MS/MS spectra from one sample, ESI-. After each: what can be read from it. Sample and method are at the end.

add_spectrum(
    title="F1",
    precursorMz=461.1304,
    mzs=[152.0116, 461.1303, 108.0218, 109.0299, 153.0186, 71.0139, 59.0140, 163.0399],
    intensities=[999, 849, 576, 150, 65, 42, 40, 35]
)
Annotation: Tentatively CC1OC(OC2C(Oc3ccc(O)c(C(=O)O)c3)OC(CO)C(O)C2O)C(O)C(O)C1O or a related isomer (C19H26O13, [M-H]-). (p = 0.52). Energy setting: 27.5.
Peak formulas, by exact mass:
- 461.1303 C19H25O13- (precursor)
- 153.0186 C7H5O4-
- 152.0116 C7H4O4-•
- 109.0299 C6H5O2-
- 108.0218 C6H4O2-•
- 71.0139 C3H3O2-
- 59.0140 C2H3O2-

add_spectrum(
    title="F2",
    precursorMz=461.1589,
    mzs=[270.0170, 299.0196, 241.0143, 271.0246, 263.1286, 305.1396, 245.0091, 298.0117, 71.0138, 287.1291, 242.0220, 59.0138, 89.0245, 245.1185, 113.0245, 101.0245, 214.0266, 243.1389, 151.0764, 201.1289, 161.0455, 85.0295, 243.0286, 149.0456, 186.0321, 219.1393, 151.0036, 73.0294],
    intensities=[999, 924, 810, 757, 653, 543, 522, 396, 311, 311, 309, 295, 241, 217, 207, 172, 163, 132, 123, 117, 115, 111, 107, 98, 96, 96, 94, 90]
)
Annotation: Ion formula probably C21H30ClO9-. (p = 0.58). Energy setting: 27.5.
Peak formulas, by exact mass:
- 305.1396 C17H21O5- loss of C4H9ClO4
- 263.1286 C15H19O4- loss of C6H11ClO5
- 245.1185 C15H17O3-
- 243.1389 C16H19O2-
- 243.0286 C7H12ClO7-
- 219.1393 C14H19O2-
- 201.1289 C14H17O-
- 161.0455 C6H9O5-
- 151.0764 C9H11O2-
- 149.0456 C5H9O5-
- 113.0245 C5H5O3-
- 101.0245 C4H5O3-
- 89.0245 C3H5O3-
- 85.0295 C4H5O2-
- 73.0294 C3H5O2-
- 71.0138 C3H3O2-
- 59.0138 C2H3O2-

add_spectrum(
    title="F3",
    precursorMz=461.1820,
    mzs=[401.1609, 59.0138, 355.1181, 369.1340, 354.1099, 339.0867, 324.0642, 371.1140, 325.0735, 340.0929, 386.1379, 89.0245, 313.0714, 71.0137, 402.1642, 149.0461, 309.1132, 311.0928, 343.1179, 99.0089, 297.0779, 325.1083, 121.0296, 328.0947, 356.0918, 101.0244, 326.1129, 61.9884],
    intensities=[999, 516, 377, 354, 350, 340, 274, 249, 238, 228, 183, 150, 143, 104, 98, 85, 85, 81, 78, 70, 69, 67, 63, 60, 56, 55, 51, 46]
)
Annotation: Likely formula C22H26O7 ([M+CH3COO]-, ion C24H29O9-). (p = 0.84). Energy setting: 27.5.
Chance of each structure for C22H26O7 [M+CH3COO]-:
- COc1c(O)cc2c(c1OC)-c1c(cc3c(c1OC)OCO3)CC(C)C(C)(O)C2 (42%)
- COc1c(O)cc2c(c1OC)-c1c(cc3c(c1OC)OCO3)CC(C)C(C)C2O (19%)
- COc1cc2c(c(OC)c1OC)-c1c(cc3c(c1O)OCO3)CC(C)C(C)(O)C2 (6%)
- binankadsurin A, COc1cc2c(c(O)c1OC)-c1c(cc3c(c1OC)OCO3)C(O)C(C)C(C)C2 (4%)
- none of these (29%)
Peak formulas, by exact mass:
- 401.1609 C22H25O7- loss of C2H4O2
- 386.1379 C21H22O7-•
- 371.1140 C20H19O7- loss of C4H10O2
- 369.1340 C21H21O6- loss of C3H8O3
- 325.1083 C19H17O5- loss of C5H12O4
- 313.0714 C17H13O6- loss of C7H16O3
- 311.0928 C18H15O5- loss of C6H14O4
- 309.1132 C19H17O4- loss of C5H12O5
- 297.0779 C17H13O5- loss of C7H16O4
- 149.0461 C5H9O5-
- 121.0296 C7H5O2-
- 101.0244 C4H5O3-
- 99.0089 C4H3O3-
- 89.0245 C3H5O3-
- 71.0137 C3H3O2-
- 59.0138 C2H3O2-

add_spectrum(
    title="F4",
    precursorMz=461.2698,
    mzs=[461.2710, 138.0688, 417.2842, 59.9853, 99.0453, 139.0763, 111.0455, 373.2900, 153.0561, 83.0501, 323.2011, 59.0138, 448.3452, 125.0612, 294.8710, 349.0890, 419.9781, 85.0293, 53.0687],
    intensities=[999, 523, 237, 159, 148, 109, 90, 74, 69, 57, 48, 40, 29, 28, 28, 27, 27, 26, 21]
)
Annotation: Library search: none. Formula: undetermined. By mass alone: 153.0561 C8H9O3-, 125.0612 C7H9O2-, 111.0455 C6H7O2-, 99.0453 C5H7O2-, 83.0501 C5H7O-, 59.0138 C2H3O2-. Energy setting: 27.5.

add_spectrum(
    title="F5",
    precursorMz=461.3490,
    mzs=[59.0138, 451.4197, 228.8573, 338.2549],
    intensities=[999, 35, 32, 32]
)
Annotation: Ion formula probably C25H49O7-. (p = 0.52). Energy setting: 27.5.
Peak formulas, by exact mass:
- 59.0138 C2H3O2-

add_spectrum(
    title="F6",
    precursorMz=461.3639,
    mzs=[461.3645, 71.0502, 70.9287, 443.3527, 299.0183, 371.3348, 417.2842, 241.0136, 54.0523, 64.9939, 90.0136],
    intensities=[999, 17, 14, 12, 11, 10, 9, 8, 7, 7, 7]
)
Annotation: Composition C29H49O4-; not identified further. Energy setting: 27.5.

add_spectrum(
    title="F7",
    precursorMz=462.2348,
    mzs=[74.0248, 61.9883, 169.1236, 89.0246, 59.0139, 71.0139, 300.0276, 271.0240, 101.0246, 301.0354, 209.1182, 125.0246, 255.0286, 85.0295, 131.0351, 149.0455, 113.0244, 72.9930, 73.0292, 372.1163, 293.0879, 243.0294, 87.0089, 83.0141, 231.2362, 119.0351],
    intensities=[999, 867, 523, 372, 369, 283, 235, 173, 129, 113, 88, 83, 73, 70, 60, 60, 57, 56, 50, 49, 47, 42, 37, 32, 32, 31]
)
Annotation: Ion formula probably C21H36NO10-. (p = 0.71). Energy setting: 27.5.
Peak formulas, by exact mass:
- 293.0879 C11H17O9- loss of C10H19NO
- 243.0294 C13H7O5-
- 209.1182 C12H17O3-
- 169.1236 C10H17O2-
- 149.0455 C5H9O5-
- 131.0351 C5H7O4-
- 125.0246 C6H5O3-
- 113.0244 C5H5O3-
- 101.0246 C4H5O3-
- 89.0246 C3H5O3-
- 85.0295 C4H5O2-
- 74.0248 C2H4NO2-
- 73.0292 C3H5O2-
- 72.9930 C2HO3-
- 71.0139 C3H3O2-
- 59.0139 C2H3O2-

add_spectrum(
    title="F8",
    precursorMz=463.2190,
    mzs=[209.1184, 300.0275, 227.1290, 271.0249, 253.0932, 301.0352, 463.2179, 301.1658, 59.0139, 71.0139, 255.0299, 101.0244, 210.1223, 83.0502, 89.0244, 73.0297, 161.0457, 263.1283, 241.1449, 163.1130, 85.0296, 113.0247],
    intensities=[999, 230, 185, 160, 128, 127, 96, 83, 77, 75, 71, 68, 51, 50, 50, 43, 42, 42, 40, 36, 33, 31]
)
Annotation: Likely formula C21H36O11 ([M-H]-, ion C21H35O11-). (p = 0.82). Energy setting: 27.5.
Peak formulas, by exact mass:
- 463.2179 C21H35O11- (precursor)
- 301.1658 C15H25O6- loss of C6H10O5
- 253.0932 C9H17O8-
- 241.1449 C13H21O4-
- 227.1290 C12H19O4-
- 209.1184 C12H17O3-
- 161.0457 C6H9O5-
- 101.0244 C4H5O3-
- 89.0244 C3H5O3-
- 83.0502 C5H7O-
- 73.0297 C3H5O2-
- 71.0139 C3H3O2-
- 59.0139 C2H3O2-

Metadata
Species named by the depositors: Schisandra chinensis
Mass spectrometer: Q Exactive
Title: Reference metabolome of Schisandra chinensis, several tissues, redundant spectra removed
